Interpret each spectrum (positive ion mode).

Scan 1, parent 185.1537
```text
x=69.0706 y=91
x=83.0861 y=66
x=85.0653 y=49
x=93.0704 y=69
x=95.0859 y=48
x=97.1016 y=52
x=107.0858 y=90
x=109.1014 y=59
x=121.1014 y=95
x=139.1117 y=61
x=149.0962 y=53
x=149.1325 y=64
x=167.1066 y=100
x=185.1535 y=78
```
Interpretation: Composition C11H21O2+; not identified further. (p = 1.00). Retention time: 22.4 min.
Peaks: 69.0706 = C5H9+; 83.0861 = C6H11+; 85.0653 = C5H9O+; 93.0704 = C7H9+; 95.0859 = C7H11+; 97.1016 = C7H13+; 107.0858 = C8H11+; 109.1014 = C8H13+; 121.1014 = C9H13+; 139.1117 = C9H15O+; 149.1325 = C11H17+; 185.1535 = C11H21O2+ precursor

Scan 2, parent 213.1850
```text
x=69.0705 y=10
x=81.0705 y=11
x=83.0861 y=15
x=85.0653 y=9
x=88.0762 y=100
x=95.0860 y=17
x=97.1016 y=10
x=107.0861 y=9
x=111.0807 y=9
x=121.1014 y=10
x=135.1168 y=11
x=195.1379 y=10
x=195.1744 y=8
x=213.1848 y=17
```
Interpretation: Likely formula C13H24O2 ([M+H]+, ion C13H25O2+). Retention time: 22.4 min.

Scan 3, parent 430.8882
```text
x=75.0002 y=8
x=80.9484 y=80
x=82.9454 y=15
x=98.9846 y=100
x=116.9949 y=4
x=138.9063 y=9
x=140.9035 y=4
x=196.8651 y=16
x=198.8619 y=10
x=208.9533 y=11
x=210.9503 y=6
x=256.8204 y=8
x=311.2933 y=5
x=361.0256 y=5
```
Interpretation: Reads as inorganic or metal-containing ion. (p = 0.80). Retention time: 22.3 min.

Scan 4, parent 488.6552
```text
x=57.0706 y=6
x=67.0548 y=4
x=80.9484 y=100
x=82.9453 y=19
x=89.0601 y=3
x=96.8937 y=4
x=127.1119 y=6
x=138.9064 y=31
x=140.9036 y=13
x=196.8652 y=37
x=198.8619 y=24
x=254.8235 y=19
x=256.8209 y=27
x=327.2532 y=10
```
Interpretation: Reads as inorganic or metal-containing ion. (p = 0.80). Retention time: 22.4 min.

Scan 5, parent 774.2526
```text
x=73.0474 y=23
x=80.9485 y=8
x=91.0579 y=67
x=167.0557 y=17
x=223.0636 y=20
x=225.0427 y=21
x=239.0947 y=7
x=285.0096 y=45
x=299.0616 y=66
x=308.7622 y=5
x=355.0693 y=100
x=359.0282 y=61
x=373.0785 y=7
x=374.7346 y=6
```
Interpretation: Reads as siloxane background ion. (p = 0.95). Retention time: 22.3 min.

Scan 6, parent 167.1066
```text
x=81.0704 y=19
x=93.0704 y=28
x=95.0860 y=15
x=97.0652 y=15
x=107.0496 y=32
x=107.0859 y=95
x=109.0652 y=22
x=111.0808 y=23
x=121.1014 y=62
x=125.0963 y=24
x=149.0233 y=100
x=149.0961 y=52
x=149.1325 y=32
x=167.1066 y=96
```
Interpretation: Composition C10H15O2+; not identified further. May be an in-source fragment. (p = 1.00). Retention time: 22.4 min.
Peaks: 81.0704 = C6H9+; 93.0704 = C7H9+; 95.0860 = C7H11+; 97.0652 = C6H9O+; 107.0496 = C7H7O+; 107.0859 = C8H11+; 109.0652 = C7H9O+; 111.0808 = C7H11O+; 121.1014 = C9H13+; 125.0963 = C8H13O+; 149.0961 = C10H13O+; 167.1066 = C10H15O2+ precursor

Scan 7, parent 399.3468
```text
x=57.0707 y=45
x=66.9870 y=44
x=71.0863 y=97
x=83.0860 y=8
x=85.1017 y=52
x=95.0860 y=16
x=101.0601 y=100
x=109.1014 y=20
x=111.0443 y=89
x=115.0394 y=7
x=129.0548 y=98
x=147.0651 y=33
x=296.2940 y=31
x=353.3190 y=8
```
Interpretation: Likely formula C24H46O4 ([M+H]+, ion C24H47O4+). Likely class: Fatty Acyls. (p = 0.97). Retention time: 22.3 min.
Possible structures for C24H46O4 [M+H]+ (probability): 0.16 bis(7-methyloctyl) hexanedioate, CC(C)CCCCCCOC(=O)CCCCC(=O)OCCCCCCC(C)C; 0.03 dinonyl hexanedioate, CCCCCCCCCOC(=O)CCCCC(=O)OCCCCCCCCC; 0.81 other
Peaks: 57.0707 = C4H9+; 71.0863 = C5H11+; 83.0860 = C6H11+; 85.1017 = C6H13+; 95.0860 = C7H11+; 101.0601 = C5H9O2+; 109.1014 = C8H13+; 111.0443 = C6H7O2+; 115.0394 = C5H7O3+; 129.0548 = C6H9O3+; 147.0651 = C6H11O4+

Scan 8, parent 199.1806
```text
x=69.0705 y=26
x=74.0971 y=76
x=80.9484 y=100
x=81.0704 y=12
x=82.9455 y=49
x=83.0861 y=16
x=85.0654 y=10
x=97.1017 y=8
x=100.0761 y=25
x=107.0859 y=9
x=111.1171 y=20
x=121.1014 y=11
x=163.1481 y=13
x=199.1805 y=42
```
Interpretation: Best ion formula, uncertain: C11H23N2O+. The call may need more than this one scan. (p = 0.81). Retention time: 22.3 min.
Possible structures for C11H22N2O [M+H]+ (probability): 0.10 3-cyclohexyl-1,1-diethylurea, CCN(CC)C(=O)NC1CCCCC1; 0.90 other
Peaks: 69.0705 = C5H9+; 74.0971 = C4H12N+; 81.0704 = C6H9+; 83.0861 = C6H11+; 85.0654 = C5H9O+; 97.1017 = C7H13+; 100.0761 = C5H10NO+; 107.0859 = C8H11+; 111.1171 = C8H15+; 121.1014 = C9H13+; 199.1805 = C11H23N2O+ precursor

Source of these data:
Acquired on: Q Exactive
Run details: run type: blank
Title: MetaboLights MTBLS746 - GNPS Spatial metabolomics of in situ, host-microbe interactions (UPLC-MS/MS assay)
